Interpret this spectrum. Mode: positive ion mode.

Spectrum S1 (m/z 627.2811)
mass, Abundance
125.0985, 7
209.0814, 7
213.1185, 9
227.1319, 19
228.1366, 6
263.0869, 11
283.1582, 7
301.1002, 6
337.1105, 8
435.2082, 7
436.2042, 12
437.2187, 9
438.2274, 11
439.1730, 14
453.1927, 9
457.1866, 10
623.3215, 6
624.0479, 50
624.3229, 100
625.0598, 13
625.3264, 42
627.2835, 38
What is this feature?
Tentative composition C29H48KO12+. This ion alone may not settle the call. Much of the strong signal is not assigned to this ion. Retention 5.7 min.

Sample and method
Species: Homo sapiens
Instrument: maXis
Preparation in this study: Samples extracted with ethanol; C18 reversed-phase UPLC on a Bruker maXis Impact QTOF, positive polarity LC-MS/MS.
Method: C18 RP-UPLC maXis Impact positive mode
Clinical group: healthy late preterm infant
Material: skin swab
